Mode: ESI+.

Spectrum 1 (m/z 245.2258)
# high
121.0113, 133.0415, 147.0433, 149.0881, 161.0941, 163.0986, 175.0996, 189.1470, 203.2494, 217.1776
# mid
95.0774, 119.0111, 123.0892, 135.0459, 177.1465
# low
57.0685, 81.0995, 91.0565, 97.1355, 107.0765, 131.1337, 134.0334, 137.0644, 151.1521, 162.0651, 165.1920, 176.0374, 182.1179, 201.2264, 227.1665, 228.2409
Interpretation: Ion formula C18H29+; adduct and structure open. A better scan would help confirm this. Much of the strong signal is not assigned to this ion. Elutes at 12.9 min.

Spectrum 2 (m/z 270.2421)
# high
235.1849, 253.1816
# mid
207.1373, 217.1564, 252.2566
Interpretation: Ion formula C16H32NO2+; adduct and structure open. A better scan would help confirm this. Much of the strong signal is not assigned to this ion. Elutes at 12.8 min.

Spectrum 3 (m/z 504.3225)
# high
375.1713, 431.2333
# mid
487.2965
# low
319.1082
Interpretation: Tentative composition C29H47NO4P+. Estimated probability 0.59. Elutes at 12.8 min.
Possible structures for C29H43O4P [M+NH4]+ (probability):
  CC(C)(C)c1cc2c(c(C(C)(C)C)c1)OP(=O)(O)Oc1c(cc(C(C)(C)C)cc1C(C)(C)C)C2, p=0.47
  other, p=0.53

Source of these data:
Organism or sample type: Homo sapiens
MS platform: LTQ Orbitrap Velos
Time: 12 hours
Material: Calu-3 2B4 cells
Method: lipidomics, positive mode
Treatment: MERS-CoV delta35 mutant infection
Dataset: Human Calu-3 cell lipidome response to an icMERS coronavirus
